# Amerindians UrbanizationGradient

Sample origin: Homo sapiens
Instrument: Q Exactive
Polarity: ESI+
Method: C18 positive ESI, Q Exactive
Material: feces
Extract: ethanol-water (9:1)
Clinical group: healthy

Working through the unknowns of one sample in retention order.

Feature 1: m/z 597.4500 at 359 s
(57.0705,73) = C4H9+
(67.0546,78) = C5H7+
(69.0702,104) = C5H9+
(71.0858,70) = C5H11+
(81.0701,200) = C6H9+
(83.0857,95) = C6H11+
(93.0699,94) = C7H9+
(95.0857,213) = C7H11+
(97.1014,80) = C7H13+
(99.0442,91) = C5H7O2+
(107.0855,78) = C8H11+
(109.1013,130) = C8H13+
(119.0854,73) = C9H11+
(121.1016,89)
(123.1168,71) = C9H15+
(133.1014,77)
(135.1169,70) = C10H15+
(147.1166,83) = C11H15+
(247.1307,90) = C13H20NaO3+
(261.1458,59) = C14H22NaO3+
(318.2171,114)
(597.4494,999) = precursor
Identity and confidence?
Ion C36H62NaO5+, likely [M+Na]+ of C36H62O5; structure open.

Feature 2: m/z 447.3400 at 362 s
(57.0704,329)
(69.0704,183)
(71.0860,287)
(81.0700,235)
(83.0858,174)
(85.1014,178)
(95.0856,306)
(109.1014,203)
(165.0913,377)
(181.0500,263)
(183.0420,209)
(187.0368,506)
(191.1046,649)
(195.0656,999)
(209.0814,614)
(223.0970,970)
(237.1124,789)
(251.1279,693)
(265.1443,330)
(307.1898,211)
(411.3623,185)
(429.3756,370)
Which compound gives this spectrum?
Losses from the precursor: HCl to 411.3623. By mass alone: 109.1014 C8H13+, 95.0856 C7H11+, 85.1014 C6H13+, 83.0858 C6H11+, 81.0700 C6H9+, 71.0860 C5H11+, 69.0704 C5H9+, 57.0704 C4H9+. Formula: undetermined. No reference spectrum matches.

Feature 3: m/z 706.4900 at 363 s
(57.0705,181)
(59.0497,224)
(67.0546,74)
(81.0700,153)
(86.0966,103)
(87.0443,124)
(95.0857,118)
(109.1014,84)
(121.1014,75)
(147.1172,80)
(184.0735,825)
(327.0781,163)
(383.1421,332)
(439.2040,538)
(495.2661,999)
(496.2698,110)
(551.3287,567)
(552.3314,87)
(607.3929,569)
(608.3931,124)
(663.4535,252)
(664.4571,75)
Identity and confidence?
By mass alone: 147.1172 C11H15+, 109.1014 C8H13+, 95.0857 C7H11+, 87.0443 C4H7O2+, 86.0966 C5H12N+, 81.0700 C6H9+, 67.0546 C5H7+, 59.0497 C3H7O+, 57.0705 C4H9+. Formula: undetermined. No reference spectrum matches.

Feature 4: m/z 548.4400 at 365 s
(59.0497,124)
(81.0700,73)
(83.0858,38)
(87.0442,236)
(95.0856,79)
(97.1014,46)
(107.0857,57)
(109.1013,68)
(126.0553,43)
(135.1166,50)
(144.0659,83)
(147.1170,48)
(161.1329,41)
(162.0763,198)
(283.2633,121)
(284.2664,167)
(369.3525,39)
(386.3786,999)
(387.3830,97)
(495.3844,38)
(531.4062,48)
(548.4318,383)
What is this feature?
By mass alone: 144.0659 C6H10NO3+, 135.1166 C10H15+, 109.1013 C8H13+, 107.0857 C8H11+, 95.0856 C7H11+, 87.0442 C4H7O2+, 81.0700 C6H9+, 59.0497 C3H7O+. Formula: undetermined. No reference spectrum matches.

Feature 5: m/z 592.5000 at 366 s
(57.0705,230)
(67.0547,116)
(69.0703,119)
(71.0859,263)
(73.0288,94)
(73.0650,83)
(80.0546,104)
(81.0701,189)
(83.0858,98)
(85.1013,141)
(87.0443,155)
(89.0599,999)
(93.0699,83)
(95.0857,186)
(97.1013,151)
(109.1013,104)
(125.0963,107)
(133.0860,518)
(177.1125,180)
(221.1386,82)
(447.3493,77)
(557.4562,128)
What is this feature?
By mass alone: 125.0963 C8H13O+, 109.1013 C8H13+, 97.1013 C7H13+, 95.0857 C7H11+, 93.0699 C7H9+, 89.0599 C4H9O2+, 87.0443 C4H7O2+, 85.1013 C6H13+, 83.0858 C6H11+, 81.0701 C6H9+, 73.0650 C4H9O+, 73.0288 C3H5O2+, 71.0859 C5H11+, 69.0703 C5H9+, 67.0547 C5H7+, 57.0705 C4H9+. Often a marker: 89.0599 (polyethylene glycol unit); isomers are possible. Formula: undetermined. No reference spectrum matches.

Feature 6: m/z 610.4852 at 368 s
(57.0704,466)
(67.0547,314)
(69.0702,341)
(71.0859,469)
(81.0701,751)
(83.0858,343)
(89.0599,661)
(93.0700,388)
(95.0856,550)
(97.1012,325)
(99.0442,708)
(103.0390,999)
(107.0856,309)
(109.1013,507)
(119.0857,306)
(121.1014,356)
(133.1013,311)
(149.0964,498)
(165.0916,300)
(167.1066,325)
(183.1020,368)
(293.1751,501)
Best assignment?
By mass alone: 149.0964 C10H13O+, 119.0857 C9H11+, 109.1013 C8H13+, 107.0856 C8H11+, 103.0390 C4H7O3+, 97.1012 C7H13+, 95.0856 C7H11+, 93.0700 C7H9+, 89.0599 C4H9O2+, 83.0858 C6H11+, 81.0701 C6H9+, 71.0859 C5H11+, 69.0702 C5H9+, 67.0547 C5H7+, 57.0704 C4H9+. Often a marker: 89.0599 (polyethylene glycol unit); isomers are possible. Formula: undetermined. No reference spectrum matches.

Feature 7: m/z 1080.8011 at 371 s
(57.0341,17)
(57.0704,289) = C4H9+
(59.0496,149) = C3H7O+
(69.0702,18)
(71.0859,213) = C5H11+
(73.0286,17)
(73.0653,109) = C4H9O+
(83.0854,41) = C6H11+
(85.1013,157) = C6H13+
(87.0443,314) = C4H7O2+
(89.0598,999) = C4H9O2+
(95.0853,24)
(97.1014,83) = C7H13+
(111.1168,18)
(113.0601,16)
(115.0750,15)
(117.0911,119) = C6H13O2+
(131.0707,17)
(133.0860,407)
(177.1124,113) = C8H17O4+
(448.3470,15)
(1024.8684,16)
Annotation?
Ion C54H114NO19+, likely [M+NH4]+ of C54H110O19; structure open. Likely class: Organooxygen compounds.
Possible structures for C54H110O19 [M+NH4]+ (probability): CCCCCCCCCCCCCCCCCCOCCOCCOCCOCCOCCOCCOCCOCCOCCOCCOCCOCCOCCOCCOCCOCCOCCOCCO, p=48% | not listed, p=52%

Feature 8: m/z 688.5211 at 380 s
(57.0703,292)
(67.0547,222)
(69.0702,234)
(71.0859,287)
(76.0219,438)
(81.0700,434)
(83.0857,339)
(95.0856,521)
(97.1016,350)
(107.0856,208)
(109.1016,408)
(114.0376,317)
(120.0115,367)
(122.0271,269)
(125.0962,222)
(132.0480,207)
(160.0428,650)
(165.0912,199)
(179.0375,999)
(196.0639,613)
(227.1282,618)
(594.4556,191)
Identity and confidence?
By mass alone: 109.1016 C8H13+, 107.0856 C8H11+, 97.1016 C7H13+, 95.0856 C7H11+, 83.0857 C6H11+, 81.0700 C6H9+, 71.0859 C5H11+, 69.0702 C5H9+, 67.0547 C5H7+, 57.0703 C4H9+. Formula: undetermined. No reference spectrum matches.

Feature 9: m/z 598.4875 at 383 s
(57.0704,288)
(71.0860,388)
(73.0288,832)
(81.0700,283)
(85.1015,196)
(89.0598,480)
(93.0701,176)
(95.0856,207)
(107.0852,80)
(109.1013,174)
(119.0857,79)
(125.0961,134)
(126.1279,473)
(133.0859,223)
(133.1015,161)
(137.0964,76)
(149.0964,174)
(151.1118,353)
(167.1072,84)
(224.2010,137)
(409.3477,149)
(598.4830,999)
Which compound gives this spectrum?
By mass alone: 149.0964 C10H13O+, 137.0964 C9H13O+, 126.1279 C8H16N+, 119.0857 C9H11+, 109.1013 C8H13+, 107.0852 C8H11+, 95.0856 C7H11+, 93.0701 C7H9+, 89.0598 C4H9O2+, 85.1015 C6H13+, 81.0700 C6H9+, 73.0288 C3H5O2+, 71.0860 C5H11+, 57.0704 C4H9+. Often a marker: 89.0598 (polyethylene glycol unit); isomers are possible. Formula: undetermined. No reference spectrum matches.

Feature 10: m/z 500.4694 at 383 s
(55.0548,65) = C4H7+
(57.0704,56) = C4H9+
(60.0449,214) = C2H6NO+
(67.0546,102) = C5H7+
(69.0703,155) = C5H9+
(70.0656,57) = C4H8N+
(81.0701,179) = C6H9+
(83.0858,117) = C6H11+
(87.0443,123) = C4H7O2+
(95.0491,79) = C6H7O+
(95.0856,253) = C7H11+
(97.1013,111) = C7H13+
(109.1019,85) = C8H13+
(111.0805,73) = C7H11O+
(153.0913,78) = C9H13O2+
(198.2216,87) = C13H28N+
(210.2219,502) = C14H28N+
(228.2325,526) = C14H30NO+
(272.2584,158) = C16H34NO2+
(464.4474,97) = C30H58NO2+ (loss of 2 H2O)
(482.4571,999) = C30H60NO3+ (loss of H2O)
(483.4610,130)
Which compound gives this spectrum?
Probably Cer 30:0;O3, C30H61NO4, as [M+H]+.

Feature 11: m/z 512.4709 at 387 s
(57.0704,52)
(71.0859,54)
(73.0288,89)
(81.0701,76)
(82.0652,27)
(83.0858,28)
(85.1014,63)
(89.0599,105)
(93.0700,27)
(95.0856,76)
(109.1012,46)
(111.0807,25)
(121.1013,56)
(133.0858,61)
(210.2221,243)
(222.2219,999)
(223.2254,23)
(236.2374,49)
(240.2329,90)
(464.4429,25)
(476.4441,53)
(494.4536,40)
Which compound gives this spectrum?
By mass alone: 95.0856 C7H11+, 89.0599 C4H9O2+, 85.1014 C6H13+, 81.0701 C6H9+, 73.0288 C3H5O2+, 71.0859 C5H11+, 57.0704 C4H9+. Formula: undetermined. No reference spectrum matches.

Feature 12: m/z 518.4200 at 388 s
(60.0447,30) = C2H6NO+
(69.0704,50) = C5H9+
(81.0702,35) = C6H9+
(87.0441,55) = C4H7O2+
(95.0856,57) = C7H11+
(97.0283,29) = C5H5O2+
(107.0855,34) = C8H11+
(109.0648,59) = C7H9O+
(114.0549,120) = C5H8NO2+
(123.0808,31) = C8H11O+
(123.1169,31) = C9H15+
(132.0657,551) = C5H10NO3+
(135.1169,33) = C10H15+
(235.1303,289)
(249.0241,31)
(369.3502,30) = C27H45+
(386.3779,389) = C27H48N+
(407.1426,32)
(419.5135,31)
(423.3630,112) = C30H47O+ (loss of C2H9NO3)
(501.3920,46) = C32H53O4+ (loss of NH3)
(518.4194,999) = precursor
Identity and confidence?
Ion C32H56NO4+, likely [M+H]+ of C32H55NO4; structure open. Likely class: Steroids and steroid derivatives.

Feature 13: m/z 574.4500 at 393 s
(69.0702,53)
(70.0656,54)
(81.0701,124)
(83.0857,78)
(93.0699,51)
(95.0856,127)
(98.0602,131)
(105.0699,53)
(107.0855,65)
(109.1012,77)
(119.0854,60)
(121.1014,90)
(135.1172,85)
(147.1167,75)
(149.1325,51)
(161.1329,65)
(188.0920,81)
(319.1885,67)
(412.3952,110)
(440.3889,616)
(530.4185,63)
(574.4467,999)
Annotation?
Candidate ion formulas, none certain: C32H64NO5S+ (92% of fragment height). Assuming C32H64NO5S+: fragment formulas: 440.3889 C30H50NO+, 412.3952 C29H50N+, 188.0920 C8H14NO4+, 161.1329 C12H17+, 149.1325 C11H17+, 147.1167 C11H15+, 135.1172 C10H15+, 119.0854 C9H11+, 109.1012 C8H13+, 107.0855 C8H11+, 105.0699 C8H9+, 95.0856 C7H11+, 93.0699 C7H9+, 83.0857 C6H11+, 81.0701 C6H9+, 69.0702 C5H9+. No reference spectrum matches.

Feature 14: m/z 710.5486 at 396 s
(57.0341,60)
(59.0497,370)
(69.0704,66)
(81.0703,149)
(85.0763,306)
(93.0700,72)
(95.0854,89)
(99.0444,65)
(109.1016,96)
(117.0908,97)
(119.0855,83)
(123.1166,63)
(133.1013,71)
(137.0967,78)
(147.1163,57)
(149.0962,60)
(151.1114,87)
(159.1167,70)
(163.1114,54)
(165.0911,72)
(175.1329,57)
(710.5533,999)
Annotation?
By mass alone: 159.1167 C12H15+, 147.1163 C11H15+, 137.0967 C9H13O+, 123.1166 C9H15+, 119.0855 C9H11+, 109.1016 C8H13+, 99.0444 C5H7O2+, 95.0854 C7H11+, 93.0700 C7H9+, 85.0763 C4H9N2+, 81.0703 C6H9+, 69.0704 C5H9+, 59.0497 C3H7O+, 57.0341 C3H5O+. Formula: undetermined. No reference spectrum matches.

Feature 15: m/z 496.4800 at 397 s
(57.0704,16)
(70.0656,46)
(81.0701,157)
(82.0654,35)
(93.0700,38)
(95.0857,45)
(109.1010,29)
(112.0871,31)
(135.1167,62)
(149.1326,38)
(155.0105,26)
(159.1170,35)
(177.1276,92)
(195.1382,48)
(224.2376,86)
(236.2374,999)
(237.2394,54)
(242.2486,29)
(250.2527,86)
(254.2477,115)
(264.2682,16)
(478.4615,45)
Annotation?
By mass alone: 135.1167 C10H15+, 81.0701 C6H9+. Formula: undetermined. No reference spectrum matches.

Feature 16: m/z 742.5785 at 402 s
(57.0340,172) = C3H5O+
(59.0497,393) = C3H7O+
(67.0547,54) = C5H7+
(79.0542,30)
(81.0702,70) = C6H9+
(86.0966,49) = C5H12N+
(87.0443,97) = C4H7O2+
(93.0699,30)
(94.0652,48) = C6H8N+
(99.0805,48) = C6H11O+
(107.0856,66) = C8H11+
(117.0911,93) = C6H13O2+
(121.1013,69)
(157.1224,47) = C9H17O2+
(184.0735,288) = C9H12O4+•
(245.2269,61) = C18H29+
(250.2530,50) = C17H32N+
(262.2527,999) = C18H32N+
(263.2559,50)
(280.2631,51) = C18H34NO+
(544.5091,118) = C36H66NO2+
(562.5172,80) = C36H68NO3+
Annotation?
Probably HexCer 36:2;O3, C42H79NO9, as [M+H]+.

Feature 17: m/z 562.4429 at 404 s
(55.0547,23) = C4H7+
(57.0703,31) = C4H9+
(69.0703,37) = C5H9+
(81.0699,40) = C6H9+
(83.0857,29) = C6H11+
(87.0441,36) = C4H7O2+
(95.0854,40) = C7H11+
(109.1015,28) = C8H13+
(111.0439,29) = C6H7O2+
(123.1171,24) = C9H15+
(135.1166,22) = C10H15+
(262.2517,46) = C16H33NNa+
(334.2352,40) = C18H33NNaO3+
(400.3931,102)
(402.0482,23)
(445.2342,26)
(562.4436,999) = precursor
What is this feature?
Ion formula probably C32H61NNaO5+. Another ion of the same compound would help confirm this.

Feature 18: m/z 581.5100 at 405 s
(57.0704,320) = C4H9+
(69.0703,707) = C5H9+
(81.0701,999) = C6H9+
(83.0857,897) = C6H11+
(93.0699,418) = C7H9+
(95.0855,711) = C7H11+
(97.1013,676) = C7H13+
(99.0440,377) = C5H7O2+
(101.0599,407) = C5H9O2+
(105.0700,447) = C8H9+
(107.0858,485) = C8H11+
(109.1018,409) = C8H13+
(111.1165,352) = C8H15+
(119.0857,897) = C9H11+
(121.1013,420)
(133.1012,408)
(135.1170,946) = C10H15+
(149.1326,403) = C11H17+
(225.1648,362) = C17H21+
(245.2261,439) = C18H29+
(263.2367,549) = C18H31O+
(282.2784,409)
Annotation?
Ion formula probably C36H69O5+.

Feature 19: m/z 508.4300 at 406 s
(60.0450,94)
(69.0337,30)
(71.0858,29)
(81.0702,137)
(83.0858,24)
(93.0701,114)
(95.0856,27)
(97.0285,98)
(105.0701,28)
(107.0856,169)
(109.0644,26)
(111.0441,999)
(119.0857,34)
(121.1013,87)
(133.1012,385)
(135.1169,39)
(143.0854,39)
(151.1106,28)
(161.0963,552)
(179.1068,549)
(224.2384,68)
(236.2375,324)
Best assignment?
By mass alone: 107.0856 C8H11+, 97.0285 C5H5O2+, 93.0701 C7H9+, 81.0702 C6H9+, 60.0450 C2H6NO+. Formula: undetermined. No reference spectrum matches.

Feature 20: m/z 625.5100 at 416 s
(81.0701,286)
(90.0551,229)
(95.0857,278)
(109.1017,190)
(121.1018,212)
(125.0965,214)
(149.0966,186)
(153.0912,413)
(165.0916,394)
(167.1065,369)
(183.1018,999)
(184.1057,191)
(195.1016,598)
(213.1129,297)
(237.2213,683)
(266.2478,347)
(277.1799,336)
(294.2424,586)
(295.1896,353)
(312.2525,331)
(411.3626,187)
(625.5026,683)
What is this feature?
By mass alone: 149.0966 C10H13O+, 125.0965 C8H13O+, 109.1017 C8H13+, 95.0857 C7H11+, 90.0551 C3H8NO2+, 81.0701 C6H9+. Formula: undetermined. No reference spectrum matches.

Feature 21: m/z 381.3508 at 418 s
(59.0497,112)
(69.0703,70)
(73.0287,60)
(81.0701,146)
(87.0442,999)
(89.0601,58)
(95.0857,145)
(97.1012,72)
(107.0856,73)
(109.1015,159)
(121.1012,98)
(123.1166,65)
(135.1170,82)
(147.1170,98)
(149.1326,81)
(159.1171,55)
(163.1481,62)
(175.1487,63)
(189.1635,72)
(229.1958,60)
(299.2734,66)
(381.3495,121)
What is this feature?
By mass alone: 163.1481 C12H19+, 159.1171 C12H15+, 149.1326 C11H17+, 147.1170 C11H15+, 135.1170 C10H15+, 123.1166 C9H15+, 109.1015 C8H13+, 107.0856 C8H11+, 97.1012 C7H13+, 95.0857 C7H11+, 89.0601 C4H9O2+, 87.0442 C4H7O2+, 81.0701 C6H9+, 73.0287 C3H5O2+, 69.0703 C5H9+, 59.0497 C3H7O+. Formula: undetermined. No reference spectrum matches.

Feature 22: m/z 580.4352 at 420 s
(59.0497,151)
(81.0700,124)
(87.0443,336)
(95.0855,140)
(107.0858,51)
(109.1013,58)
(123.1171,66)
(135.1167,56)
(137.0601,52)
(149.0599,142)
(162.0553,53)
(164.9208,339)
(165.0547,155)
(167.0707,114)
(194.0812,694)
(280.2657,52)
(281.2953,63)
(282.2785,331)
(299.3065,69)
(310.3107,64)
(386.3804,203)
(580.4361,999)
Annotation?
By mass alone: 135.1167 C10H15+, 123.1171 C9H15+, 109.1013 C8H13+, 107.0858 C8H11+, 95.0855 C7H11+, 87.0443 C4H7O2+, 81.0700 C6H9+, 59.0497 C3H7O+. Formula: undetermined. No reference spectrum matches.
